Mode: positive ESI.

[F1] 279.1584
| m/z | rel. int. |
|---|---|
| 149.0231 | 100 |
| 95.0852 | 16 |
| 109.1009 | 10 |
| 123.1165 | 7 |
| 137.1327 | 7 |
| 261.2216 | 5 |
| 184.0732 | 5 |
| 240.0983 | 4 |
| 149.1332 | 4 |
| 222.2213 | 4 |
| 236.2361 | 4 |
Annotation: Tentatively Dibutyl phthalate, CCCCOC(=O)c1ccccc1C(=O)OCCCC or a related isomer (C16H22O4, [M+H]+). Class: Benzene and substituted derivatives. Eluted at 401 s.
Candidates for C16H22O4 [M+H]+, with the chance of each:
- Dibutyl phthalate, CCCCOC(=O)c1ccccc1C(=O)OCCCC 0.50
- Diisobutyl phthalate, CC(C)COC(=O)c1ccccc1C(=O)OCC(C)C 0.07
- MEHP, CCCCC(CC)COC(=O)c1ccccc1C(=O)O 0.05
- none of these 0.38

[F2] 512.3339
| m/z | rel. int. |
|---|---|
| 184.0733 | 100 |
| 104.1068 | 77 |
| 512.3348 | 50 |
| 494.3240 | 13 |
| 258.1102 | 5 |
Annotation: Tentatively the lipid LPC 16:0;O (C24H50NO8P, [M+H]+). Eluted at 403 s.

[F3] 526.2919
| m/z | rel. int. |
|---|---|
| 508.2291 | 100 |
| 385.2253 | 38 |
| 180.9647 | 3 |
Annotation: Ion formula probably C27H45NO7P+. A better scan would help confirm this. Some main peaks are unassigned, so the spectrum may be mixed. Eluted at 406 s.

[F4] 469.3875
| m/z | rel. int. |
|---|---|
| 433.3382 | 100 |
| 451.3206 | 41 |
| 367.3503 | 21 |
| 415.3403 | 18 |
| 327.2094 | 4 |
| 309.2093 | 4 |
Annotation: Ion formula probably C28H53O5+. A better scan would help confirm this. Some main peaks are unassigned, so the spectrum may be mixed. Eluted at 410 s.

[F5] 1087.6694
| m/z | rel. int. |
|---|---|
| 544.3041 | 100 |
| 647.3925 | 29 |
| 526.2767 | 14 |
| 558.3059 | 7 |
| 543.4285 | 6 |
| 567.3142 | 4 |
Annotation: The ion is C56H101N2O14P2+. A better scan would help confirm this. Some main peaks are unassigned, so the spectrum may be mixed. Eluted at 411 s.

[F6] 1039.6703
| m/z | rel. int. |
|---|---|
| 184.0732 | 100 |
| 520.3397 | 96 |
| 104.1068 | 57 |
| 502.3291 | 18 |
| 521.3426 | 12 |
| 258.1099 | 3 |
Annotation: Ion formula probably C52H101N2O14P2+. Class: Glycerophospholipids. Eluted at 412 s.

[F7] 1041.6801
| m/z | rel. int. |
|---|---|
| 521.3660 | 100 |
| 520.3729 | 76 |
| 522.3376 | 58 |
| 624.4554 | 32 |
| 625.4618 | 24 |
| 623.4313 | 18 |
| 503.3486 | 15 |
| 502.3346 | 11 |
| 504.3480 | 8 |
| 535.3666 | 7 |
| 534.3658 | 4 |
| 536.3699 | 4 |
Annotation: Ion formula probably C52H101N2O14P2+. The selected precursor is its M+2 isotope peak. Eluted at 415 s.

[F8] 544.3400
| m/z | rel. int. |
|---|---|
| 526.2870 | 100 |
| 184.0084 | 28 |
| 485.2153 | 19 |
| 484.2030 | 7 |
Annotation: The ion is C28H51NO7P+. A better scan would help confirm this. Some main peaks are unassigned, so the spectrum may be mixed. Eluted at 419 s.

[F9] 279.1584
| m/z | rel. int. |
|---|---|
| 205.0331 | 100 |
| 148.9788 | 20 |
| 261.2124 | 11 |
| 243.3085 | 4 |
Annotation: The ion is C16H23O4+. A better scan would help confirm this. Some main peaks are unassigned, so the spectrum may be mixed. Eluted at 425 s.

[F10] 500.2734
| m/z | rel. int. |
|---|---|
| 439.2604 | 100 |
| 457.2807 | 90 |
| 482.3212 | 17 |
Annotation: The ion is C23H44NNaO7P+. A better scan would help confirm this. Some main peaks are unassigned, so the spectrum may be mixed. Eluted at 426 s.

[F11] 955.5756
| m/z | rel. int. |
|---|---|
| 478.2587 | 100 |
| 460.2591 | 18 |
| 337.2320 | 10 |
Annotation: Ion formula probably C46H89N2O14P2+. A better scan would help confirm this. Eluted at 427 s.

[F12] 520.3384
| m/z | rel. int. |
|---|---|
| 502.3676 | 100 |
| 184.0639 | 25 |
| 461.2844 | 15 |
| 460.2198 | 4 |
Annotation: Ion formula probably C26H51NO7P+. Some main peaks are unassigned, so the spectrum may be mixed. Eluted at 435 s.

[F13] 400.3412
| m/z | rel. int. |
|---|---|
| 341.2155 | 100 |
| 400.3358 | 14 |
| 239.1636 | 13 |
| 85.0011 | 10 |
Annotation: The ion is C23H46NO4+. A better scan would help confirm this. Some main peaks are unassigned, so the spectrum may be mixed. Eluted at 436 s.

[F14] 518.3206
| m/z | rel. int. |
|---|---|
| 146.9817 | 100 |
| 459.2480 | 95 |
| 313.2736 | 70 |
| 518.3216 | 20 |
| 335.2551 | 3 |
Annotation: Tentatively the lipid LPC 16:0 (C24H50NO7P, [M+Na]+). Eluted at 437 s.

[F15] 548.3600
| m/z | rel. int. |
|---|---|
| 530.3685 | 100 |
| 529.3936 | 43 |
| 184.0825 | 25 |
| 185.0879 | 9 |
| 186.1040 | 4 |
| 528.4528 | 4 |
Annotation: Ion formula probably C28H53NO7P+. The selected precursor is its M+2 isotope peak. Eluted at 440 s.

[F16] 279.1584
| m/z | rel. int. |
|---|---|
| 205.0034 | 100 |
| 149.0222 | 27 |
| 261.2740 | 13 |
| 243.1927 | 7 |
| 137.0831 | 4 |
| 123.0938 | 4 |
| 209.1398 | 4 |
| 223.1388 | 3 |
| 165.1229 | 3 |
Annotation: The ion is C16H23O4+. A better scan would help confirm this. Some main peaks are unassigned, so the spectrum may be mixed. Eluted at 449 s.

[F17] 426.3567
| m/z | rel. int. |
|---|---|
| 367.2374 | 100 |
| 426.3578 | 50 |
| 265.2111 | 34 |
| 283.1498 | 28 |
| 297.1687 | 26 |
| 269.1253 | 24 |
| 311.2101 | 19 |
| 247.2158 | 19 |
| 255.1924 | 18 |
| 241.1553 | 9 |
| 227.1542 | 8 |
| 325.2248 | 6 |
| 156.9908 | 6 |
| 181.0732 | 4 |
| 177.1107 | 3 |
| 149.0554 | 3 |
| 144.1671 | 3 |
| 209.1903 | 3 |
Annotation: Ion formula probably C25H48NO4+. A better scan would help confirm this. Some main peaks are unassigned, so the spectrum may be mixed. Eluted at 451 s.

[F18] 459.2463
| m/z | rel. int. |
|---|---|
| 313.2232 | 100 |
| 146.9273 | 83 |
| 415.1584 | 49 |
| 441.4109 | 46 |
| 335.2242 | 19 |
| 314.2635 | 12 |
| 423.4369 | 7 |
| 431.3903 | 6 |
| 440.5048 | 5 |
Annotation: Ion formula probably C21H41NaO7P+. A better scan would help confirm this. Eluted at 460 s.

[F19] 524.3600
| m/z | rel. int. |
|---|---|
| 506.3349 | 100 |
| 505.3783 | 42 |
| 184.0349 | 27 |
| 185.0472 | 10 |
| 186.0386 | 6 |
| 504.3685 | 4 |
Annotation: Ion formula probably C26H53NO7P+. The selected precursor is its M+2 isotope peak. Eluted at 468 s.

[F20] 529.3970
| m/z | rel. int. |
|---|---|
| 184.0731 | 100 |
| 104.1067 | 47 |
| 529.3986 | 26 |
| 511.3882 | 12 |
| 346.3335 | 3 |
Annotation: Candidate ion formulas, none certain: C32H53N2O4+, score 0.53. Neutral losses: H2O to 511.3882. By mass alone: 104.1067 C5H14NO+. Often a marker: 104.1067 (choline); isomers are possible. Eluted at 469 s.

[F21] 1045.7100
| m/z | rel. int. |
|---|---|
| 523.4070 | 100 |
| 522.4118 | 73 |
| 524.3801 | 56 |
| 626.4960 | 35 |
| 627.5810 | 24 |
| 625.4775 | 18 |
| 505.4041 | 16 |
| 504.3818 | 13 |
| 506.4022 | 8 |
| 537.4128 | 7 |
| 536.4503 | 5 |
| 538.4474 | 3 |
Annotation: Ion formula probably C52H105N2O14P2+. The selected precursor is its M+2 isotope peak. Eluted at 472 s.

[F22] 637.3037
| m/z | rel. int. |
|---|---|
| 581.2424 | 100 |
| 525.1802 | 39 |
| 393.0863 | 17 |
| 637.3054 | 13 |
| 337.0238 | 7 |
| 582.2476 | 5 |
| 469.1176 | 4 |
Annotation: Ion formula probably C33H51O8P2+. Another ion of the same compound would help confirm this. Eluted at 476 s.

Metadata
Species: Homo sapiens
Instrument: LTQ Velos ETD
Preparation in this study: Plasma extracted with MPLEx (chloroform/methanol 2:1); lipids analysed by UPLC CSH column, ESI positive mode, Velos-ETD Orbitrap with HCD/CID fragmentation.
Sample metadata: clinical group: undiagnosed disease network participant (proband or relative); method: LC-MS/MS lipidomics, positive mode; material: blood plasma
Project: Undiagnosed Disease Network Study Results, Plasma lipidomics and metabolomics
